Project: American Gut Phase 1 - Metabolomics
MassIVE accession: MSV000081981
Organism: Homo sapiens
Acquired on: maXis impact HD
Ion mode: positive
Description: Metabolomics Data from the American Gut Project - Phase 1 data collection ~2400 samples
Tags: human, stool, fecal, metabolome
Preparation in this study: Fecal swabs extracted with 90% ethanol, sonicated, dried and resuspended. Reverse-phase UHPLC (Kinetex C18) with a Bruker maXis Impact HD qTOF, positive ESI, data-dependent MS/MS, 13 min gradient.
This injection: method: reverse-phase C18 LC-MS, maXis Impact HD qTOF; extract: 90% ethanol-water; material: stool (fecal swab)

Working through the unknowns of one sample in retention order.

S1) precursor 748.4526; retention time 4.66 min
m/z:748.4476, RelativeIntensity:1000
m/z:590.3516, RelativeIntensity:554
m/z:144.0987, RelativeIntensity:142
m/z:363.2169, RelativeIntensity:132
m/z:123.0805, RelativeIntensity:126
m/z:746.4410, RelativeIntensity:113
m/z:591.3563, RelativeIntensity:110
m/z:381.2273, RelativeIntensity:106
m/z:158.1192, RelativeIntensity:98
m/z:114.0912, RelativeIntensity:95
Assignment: Low-mass fragments fit 123.0805 C8H11O+.

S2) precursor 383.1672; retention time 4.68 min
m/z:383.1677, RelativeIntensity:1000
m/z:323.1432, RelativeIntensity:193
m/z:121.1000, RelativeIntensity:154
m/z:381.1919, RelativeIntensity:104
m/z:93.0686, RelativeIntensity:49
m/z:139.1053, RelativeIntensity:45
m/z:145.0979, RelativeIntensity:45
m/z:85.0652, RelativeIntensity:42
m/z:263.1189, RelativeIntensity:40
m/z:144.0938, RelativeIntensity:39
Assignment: Main product ions: 121.1000 C9H13+, 85.0652 C5H9O+. Best ion formula, uncertain: C17H28NaO8+.

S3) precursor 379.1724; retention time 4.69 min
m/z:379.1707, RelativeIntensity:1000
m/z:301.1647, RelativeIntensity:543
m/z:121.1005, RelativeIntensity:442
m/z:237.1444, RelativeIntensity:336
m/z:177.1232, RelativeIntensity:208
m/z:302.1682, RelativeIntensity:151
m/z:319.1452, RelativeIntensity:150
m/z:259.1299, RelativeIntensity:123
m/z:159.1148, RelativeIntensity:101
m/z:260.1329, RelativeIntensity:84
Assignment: Best ion formula, uncertain: C18H28NaO7+.

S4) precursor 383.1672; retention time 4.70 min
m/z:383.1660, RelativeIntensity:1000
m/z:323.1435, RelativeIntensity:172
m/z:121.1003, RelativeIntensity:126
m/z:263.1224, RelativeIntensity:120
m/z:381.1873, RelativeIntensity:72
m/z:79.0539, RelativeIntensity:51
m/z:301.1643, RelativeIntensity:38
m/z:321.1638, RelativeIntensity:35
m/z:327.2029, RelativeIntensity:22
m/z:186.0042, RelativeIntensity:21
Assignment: Low-mass fragments fit 121.1003 C9H13+, 79.0539 C6H7+.

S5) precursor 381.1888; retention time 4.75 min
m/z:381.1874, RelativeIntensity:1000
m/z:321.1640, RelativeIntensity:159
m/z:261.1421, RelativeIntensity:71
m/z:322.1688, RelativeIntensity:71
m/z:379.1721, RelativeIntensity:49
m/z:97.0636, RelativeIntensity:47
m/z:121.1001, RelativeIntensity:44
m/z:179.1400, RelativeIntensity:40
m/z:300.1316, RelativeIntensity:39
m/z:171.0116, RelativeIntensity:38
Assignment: Best ion formula, uncertain: C18H30NaO7+.

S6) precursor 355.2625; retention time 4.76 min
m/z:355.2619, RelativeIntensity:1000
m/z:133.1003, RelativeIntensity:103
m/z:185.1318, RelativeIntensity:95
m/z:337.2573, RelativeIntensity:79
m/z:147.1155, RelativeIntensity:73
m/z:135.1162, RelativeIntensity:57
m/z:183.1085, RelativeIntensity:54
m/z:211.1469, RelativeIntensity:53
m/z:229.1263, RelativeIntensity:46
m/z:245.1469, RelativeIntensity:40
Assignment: Main product ions: 211.1469 C16H19+, 185.1318 C14H17+, 135.1162 C10H15+, 133.1003 C10H13+. Best ion formula, uncertain: C24H35O2+.

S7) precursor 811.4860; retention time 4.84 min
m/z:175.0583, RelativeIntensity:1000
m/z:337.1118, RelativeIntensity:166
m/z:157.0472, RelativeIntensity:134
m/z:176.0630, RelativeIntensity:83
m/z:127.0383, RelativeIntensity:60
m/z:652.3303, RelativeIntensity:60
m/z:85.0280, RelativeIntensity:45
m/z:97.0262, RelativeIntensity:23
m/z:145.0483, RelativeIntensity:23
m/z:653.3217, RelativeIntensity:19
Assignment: Best ion formula, uncertain: C43H71O14+. Much of the strong signal is not assigned to this ion.

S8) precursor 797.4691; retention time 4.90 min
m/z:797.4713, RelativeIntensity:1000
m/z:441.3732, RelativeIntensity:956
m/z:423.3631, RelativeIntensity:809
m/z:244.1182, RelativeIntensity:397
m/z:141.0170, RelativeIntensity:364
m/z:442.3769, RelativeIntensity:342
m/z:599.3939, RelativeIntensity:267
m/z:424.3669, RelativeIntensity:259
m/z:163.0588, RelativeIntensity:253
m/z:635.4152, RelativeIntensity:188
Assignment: Neutral losses: C6H10O5 to 635.4152. Peaks explained: 599.3939 C36H55O7+, 441.3732 C30H49O2+, 423.3631 C30H47O+, 141.0170 C6H5O4+. Tentatively Soyasaponin III, CC1(C)CC(O)C2(C)CCC3(C)C(=CCC4C5(C)CCC(OC6OC(C(=O)O)C(O)C(O)C6OC6OC(CO)C(O)C(O)C6O)C(C)(CO)C5CCC43C)C2C1 or a related isomer (C42H68O14, [M+H]+). Class: Prenol lipids.
Candidates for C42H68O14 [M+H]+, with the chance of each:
  66% Soyasaponin III, CC1(C)CC(O)C2(C)CCC3(C)C(=CCC4C5(C)CCC(OC6OC(C(=O)O)C(O)C(O)C6OC6OC(CO)C(O)C(O)C6O)C(C)(CO)C5CCC43C)C2C1
  7% CC1(C)CC2C3=CCC4C5(C)CCC(OC6OC(C(=O)O)C(O)C(O)C6OC6OC(CO)C(O)C(O)C6O)C(C)(CO)C5CCC4(C)C3(C)CCC2(C)CC1O
  27% other

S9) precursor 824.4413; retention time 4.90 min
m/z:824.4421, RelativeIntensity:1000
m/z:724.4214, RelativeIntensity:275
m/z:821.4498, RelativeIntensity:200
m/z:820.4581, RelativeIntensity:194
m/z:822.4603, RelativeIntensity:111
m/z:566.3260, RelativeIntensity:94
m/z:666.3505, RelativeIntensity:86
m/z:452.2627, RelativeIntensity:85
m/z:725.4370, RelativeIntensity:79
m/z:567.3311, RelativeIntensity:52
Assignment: Likely formula C40H67NO15 ([M+Na]+, ion C40H67NNaO15+). Class: Organooxygen compounds. Another ion of the same compound would help confirm this.

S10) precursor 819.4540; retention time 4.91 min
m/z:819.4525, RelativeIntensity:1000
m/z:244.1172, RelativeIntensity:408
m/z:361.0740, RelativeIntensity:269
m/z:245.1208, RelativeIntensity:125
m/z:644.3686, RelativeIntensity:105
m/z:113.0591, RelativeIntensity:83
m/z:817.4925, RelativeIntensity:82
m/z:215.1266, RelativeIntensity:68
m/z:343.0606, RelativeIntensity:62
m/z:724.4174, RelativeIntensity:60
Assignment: Best ion formula, uncertain: C42H68NaO14+. A better scan would help confirm this.

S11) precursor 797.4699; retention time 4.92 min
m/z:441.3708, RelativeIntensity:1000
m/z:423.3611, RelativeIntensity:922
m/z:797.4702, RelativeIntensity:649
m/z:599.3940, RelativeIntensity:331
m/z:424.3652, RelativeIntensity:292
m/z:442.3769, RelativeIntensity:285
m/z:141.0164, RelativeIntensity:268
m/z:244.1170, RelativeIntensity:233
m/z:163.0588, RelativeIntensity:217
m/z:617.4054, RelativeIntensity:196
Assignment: Neutral losses: C6H12O6 to 617.4054. Peaks explained: 599.3940 C36H55O7+, 441.3708 C30H49O2+, 423.3611 C30H47O+. Tentatively Soyasaponin III, CC1(C)CC(O)C2(C)CCC3(C)C(=CCC4C5(C)CCC(OC6OC(C(=O)O)C(O)C(O)C6OC6OC(CO)C(O)C(O)C6O)C(C)(CO)C5CCC43C)C2C1 or a related isomer (C42H68O14, [M+H]+). Class: Prenol lipids.
Candidates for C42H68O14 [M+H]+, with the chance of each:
  66% Soyasaponin III, CC1(C)CC(O)C2(C)CCC3(C)C(=CCC4C5(C)CCC(OC6OC(C(=O)O)C(O)C(O)C6OC6OC(CO)C(O)C(O)C6O)C(C)(CO)C5CCC43C)C2C1
  7% CC1(C)CC2C3=CCC4C5(C)CCC(OC6OC(C(=O)O)C(O)C(O)C6OC6OC(CO)C(O)C(O)C6O)C(C)(CO)C5CCC4(C)C3(C)CCC2(C)CC1O
  27% other

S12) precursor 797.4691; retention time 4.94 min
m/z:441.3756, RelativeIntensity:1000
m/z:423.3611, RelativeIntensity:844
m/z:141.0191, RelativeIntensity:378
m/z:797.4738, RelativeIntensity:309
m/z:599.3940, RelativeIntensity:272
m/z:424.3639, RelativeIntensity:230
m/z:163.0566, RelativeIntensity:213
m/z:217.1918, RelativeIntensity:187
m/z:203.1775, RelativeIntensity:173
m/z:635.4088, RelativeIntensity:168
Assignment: Composition C42H69O14+; not identified further. A better scan would help confirm this.

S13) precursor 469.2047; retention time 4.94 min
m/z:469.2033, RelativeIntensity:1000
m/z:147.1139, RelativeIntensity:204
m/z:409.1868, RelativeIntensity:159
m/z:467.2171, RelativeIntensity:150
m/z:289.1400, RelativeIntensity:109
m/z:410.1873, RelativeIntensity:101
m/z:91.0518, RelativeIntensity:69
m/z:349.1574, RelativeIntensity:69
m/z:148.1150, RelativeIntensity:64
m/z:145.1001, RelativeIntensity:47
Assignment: Neutral losses: C6H12O6 to 289.1400, C12H20O10 to 145.1001. Assigned ions: 409.1868 C21H29O8+, 289.1400 C15H22NaO4+, 145.1001 C11H13+. Best ion formula, uncertain: C21H34NaO10+.

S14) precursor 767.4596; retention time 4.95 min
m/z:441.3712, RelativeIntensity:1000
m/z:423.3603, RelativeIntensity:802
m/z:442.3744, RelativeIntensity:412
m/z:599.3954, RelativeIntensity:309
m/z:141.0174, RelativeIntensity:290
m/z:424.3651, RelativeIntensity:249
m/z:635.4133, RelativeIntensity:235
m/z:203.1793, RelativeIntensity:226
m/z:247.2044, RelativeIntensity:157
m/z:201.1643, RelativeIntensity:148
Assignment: Neutral losses: C5H8O4 to 635.4133. Tentatively Soyasaponin IV, CC1(C)CC(O)C2(C)CCC3(C)C(=CCC4C5(C)CCC(OC6OC(C(=O)O)C(O)C(O)C6OC6OCC(O)C(O)C6O)C(C)(CO)C5CCC43C)C2C1 or a related isomer (C41H66O13, [M+H]+).
Candidates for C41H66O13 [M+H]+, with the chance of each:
  16% Soyasaponin IV, CC1(C)CC(O)C2(C)CCC3(C)C(=CCC4C5(C)CCC(OC6OC(C(=O)O)C(O)C(O)C6OC6OCC(O)C(O)C6O)C(C)(CO)C5CCC43C)C2C1
  84% other

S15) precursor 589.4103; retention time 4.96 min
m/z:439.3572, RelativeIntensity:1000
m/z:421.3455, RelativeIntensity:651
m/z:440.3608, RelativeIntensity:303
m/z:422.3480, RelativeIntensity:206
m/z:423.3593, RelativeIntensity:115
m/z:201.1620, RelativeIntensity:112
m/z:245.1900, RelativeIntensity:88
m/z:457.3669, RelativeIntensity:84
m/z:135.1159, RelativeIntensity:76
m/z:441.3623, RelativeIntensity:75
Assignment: Assigned ions: 457.3669 C30H49O3+, 439.3572 C30H47O2+, 423.3593 C30H47O+, 421.3455 C30H45O+, 245.1900 C17H25O+, 135.1159 C10H15+. Likely formula C35H56O7 ([M+H]+, ion C35H57O7+).

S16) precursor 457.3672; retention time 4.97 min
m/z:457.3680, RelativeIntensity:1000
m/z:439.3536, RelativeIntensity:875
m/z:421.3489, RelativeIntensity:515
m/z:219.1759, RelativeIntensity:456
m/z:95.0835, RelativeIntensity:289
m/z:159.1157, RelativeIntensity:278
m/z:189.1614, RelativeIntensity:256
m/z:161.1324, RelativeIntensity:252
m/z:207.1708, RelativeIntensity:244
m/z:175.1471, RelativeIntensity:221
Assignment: Composition C30H49O3+; not identified further. A better scan would help confirm this.

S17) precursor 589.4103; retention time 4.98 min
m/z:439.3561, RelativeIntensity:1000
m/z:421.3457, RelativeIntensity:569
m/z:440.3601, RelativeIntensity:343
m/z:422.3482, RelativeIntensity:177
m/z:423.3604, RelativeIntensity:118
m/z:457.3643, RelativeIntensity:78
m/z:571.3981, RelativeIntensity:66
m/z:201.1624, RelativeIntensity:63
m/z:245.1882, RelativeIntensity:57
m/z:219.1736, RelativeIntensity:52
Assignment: Likely formula C35H56O7 ([M+H]+, ion C35H57O7+).

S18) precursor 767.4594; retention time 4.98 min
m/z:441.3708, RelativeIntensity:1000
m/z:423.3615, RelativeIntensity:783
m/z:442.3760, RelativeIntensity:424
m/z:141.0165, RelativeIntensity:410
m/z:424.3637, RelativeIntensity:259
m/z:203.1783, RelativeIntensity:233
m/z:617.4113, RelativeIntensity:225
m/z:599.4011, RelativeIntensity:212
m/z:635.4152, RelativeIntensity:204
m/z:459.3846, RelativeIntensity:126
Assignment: Neutral losses: C5H8O4 to 635.4152. Peaks explained: 441.3708 C30H49O2+, 423.3615 C30H47O+, 203.1783 C15H23+. [M+H]+ of C41H66O13; probably Soyasaponin IV, CC1(C)CC(O)C2(C)CCC3(C)C(=CCC4C5(C)CCC(OC6OC(C(=O)O)C(O)C(O)C6OC6OCC(O)C(O)C6O)C(C)(CO)C5CCC43C)C2C1 or a near isomer.
Candidates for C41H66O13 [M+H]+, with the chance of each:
  30% Soyasaponin IV, CC1(C)CC(O)C2(C)CCC3(C)C(=CCC4C5(C)CCC(OC6OC(C(=O)O)C(O)C(O)C6OC6OCC(O)C(O)C6O)C(C)(CO)C5CCC43C)C2C1
  5% CC1(C)CC(O)C2(C)CCC3(C)C(=CCC4C5(C)CCC(OC6OC(C(=O)O)C(O)C(O)C6OC6OC(CO)C(O)C6O)C(C)(CO)C5CCC43C)C2C1
  65% other

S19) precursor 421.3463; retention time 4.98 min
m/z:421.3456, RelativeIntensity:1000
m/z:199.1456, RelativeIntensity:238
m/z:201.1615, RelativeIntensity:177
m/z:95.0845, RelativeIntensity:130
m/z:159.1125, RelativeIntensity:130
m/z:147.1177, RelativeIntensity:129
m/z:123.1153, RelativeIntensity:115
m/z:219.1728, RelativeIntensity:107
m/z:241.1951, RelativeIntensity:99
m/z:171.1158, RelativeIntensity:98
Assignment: Assigned ions: 241.1951 C18H25+, 219.1728 C15H23O+, 95.0845 C7H11+. Best ion formula, uncertain: C30H45O+.

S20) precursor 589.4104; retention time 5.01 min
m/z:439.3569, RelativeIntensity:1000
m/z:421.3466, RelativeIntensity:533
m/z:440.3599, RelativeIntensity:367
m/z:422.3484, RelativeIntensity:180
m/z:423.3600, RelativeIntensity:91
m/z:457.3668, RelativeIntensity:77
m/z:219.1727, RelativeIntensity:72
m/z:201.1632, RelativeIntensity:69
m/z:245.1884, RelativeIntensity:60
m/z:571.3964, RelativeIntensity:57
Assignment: Likely formula C35H56O7 ([M+H]+, ion C35H57O7+).

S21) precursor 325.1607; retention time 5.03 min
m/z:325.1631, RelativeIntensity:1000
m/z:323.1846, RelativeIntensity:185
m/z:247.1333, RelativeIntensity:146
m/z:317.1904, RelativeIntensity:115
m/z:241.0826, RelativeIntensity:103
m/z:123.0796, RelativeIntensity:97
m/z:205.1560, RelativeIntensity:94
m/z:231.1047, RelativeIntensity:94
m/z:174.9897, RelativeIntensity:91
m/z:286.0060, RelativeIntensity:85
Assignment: Best ion formula, uncertain: C15H26NaO6+. A better scan would help confirm this.

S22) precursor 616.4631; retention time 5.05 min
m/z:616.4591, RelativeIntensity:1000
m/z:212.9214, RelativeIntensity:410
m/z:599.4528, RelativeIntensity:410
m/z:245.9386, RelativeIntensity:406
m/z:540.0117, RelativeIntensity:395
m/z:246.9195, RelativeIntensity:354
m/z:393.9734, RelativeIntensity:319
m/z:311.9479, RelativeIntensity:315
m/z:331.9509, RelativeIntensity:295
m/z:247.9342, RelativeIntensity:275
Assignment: Best ion formula, uncertain: C30H66NO11+. A better scan would help confirm this. Much of the strong signal is not assigned to this ion.

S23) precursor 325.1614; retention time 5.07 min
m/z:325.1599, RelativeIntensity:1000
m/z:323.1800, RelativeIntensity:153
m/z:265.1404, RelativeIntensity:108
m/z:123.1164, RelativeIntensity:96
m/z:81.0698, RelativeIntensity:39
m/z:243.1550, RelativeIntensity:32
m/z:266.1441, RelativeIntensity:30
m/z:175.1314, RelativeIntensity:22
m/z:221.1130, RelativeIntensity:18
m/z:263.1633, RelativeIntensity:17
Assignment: Neutral losses: C2H4O2 to 265.1404. Best ion formula, uncertain: C15H26NaO6+. A better scan would help confirm this.

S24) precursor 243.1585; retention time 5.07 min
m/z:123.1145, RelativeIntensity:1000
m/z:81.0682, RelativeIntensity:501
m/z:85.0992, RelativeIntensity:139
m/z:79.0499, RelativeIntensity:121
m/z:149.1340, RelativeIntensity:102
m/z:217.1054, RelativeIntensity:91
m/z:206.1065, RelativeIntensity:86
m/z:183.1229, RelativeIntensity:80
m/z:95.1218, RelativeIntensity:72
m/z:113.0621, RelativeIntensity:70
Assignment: Composition C13H23O4+; not identified further. A better scan would help confirm this. Much of the strong signal is not assigned to this ion.

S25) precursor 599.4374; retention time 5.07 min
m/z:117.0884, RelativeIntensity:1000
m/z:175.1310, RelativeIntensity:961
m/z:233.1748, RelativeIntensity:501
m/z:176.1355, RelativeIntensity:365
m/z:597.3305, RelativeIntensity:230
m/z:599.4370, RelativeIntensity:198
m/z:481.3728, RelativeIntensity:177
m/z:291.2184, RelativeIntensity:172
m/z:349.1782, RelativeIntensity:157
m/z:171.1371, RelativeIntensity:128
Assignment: Best ion formula, uncertain: C30H63O11+. Much of the strong signal is not assigned to this ion.

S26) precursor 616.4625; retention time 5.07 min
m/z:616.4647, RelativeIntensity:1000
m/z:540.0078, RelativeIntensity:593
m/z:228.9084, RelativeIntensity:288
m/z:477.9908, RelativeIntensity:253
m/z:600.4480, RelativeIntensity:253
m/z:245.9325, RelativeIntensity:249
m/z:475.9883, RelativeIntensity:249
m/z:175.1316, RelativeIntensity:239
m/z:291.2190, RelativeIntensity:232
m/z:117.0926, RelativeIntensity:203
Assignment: Best ion formula, uncertain: C30H66NO11+. A better scan would help confirm this. Much of the strong signal is not assigned to this ion.

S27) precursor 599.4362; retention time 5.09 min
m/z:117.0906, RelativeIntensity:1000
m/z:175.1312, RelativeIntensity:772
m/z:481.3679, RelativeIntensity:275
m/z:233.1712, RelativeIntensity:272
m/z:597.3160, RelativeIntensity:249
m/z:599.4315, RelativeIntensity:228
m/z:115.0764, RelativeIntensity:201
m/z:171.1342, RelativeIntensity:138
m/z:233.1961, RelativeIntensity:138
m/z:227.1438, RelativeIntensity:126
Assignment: Main product ions: 227.1438 C16H19O+, 117.0906 C6H13O2+. Likely formula C30H62O11 ([M+H]+, ion C30H63O11+).

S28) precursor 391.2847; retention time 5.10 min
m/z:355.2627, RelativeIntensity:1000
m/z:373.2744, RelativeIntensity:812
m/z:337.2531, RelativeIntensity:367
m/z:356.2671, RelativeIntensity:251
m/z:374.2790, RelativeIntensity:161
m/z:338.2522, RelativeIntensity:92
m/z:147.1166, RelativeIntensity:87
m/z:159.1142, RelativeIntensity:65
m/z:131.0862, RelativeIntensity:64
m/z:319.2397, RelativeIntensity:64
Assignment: Neutral losses: H2O to 373.2744, 2 H2O to 355.2627, 3 H2O to 337.2531. Fragments: 373.2744 C24H37O3+, 355.2627 C24H35O2+, 337.2531 C24H33O+, 147.1166 C11H15+. [M+H]+ of C24H38O4; best candidate, uncertain: 12-Ketolithocholic acid, CC(CCC(=O)O)C1CCC2C3CCC4CC(O)CCC4(C)C3CC(=O)C12C. Class: Steroids and steroid derivatives.
Candidates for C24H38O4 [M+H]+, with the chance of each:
  57% 12-Ketolithocholic acid, CC(CCC(=O)O)C1CCC2C3CCC4CC(O)CCC4(C)C3CC(=O)C12C
  7% CC(CCC(=O)O)C1CCC2C3CCC4CCCCC4(C)C3C(=O)C(O)C12C
  4% 3beta-Hydroxy-11-oxo-5beta-cholan-24-oic Acid, CC(CCC(=O)O)C1CCC2C3CCC4CC(O)CCC4(C)C3C(=O)CC12C
  4% 3a,7k-chenodeoxy-cholic-acid, CC(CCC(=O)O)C1CCC2C3C(=O)CC4CC(O)CCC4(C)C3CCC12C
  4% 7beta-Hydroxy-12-oxo-5beta-cholan-24-oic Acid, CC(CCC(=O)O)C1CCC2C3C(O)CC4CCCCC4(C)C3CC(=O)C12C
  24% other

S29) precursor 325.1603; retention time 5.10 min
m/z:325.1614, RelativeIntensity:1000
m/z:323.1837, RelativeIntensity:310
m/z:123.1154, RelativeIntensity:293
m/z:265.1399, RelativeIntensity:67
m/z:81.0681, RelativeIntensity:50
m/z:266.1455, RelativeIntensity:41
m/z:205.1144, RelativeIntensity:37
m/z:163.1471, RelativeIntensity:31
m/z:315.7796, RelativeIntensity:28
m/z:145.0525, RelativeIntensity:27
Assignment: Neutral losses: C2H4O2 to 265.1399. Best ion formula, uncertain: C15H26NaO6+. A better scan would help confirm this.

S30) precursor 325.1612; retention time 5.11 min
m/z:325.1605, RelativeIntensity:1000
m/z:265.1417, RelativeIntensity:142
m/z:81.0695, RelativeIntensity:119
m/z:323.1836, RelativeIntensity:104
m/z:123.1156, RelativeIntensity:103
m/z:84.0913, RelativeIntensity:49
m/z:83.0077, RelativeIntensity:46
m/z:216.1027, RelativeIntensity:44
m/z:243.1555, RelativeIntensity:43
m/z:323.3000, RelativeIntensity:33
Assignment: Best ion formula, uncertain: C15H26NaO6+. A better scan would help confirm this.
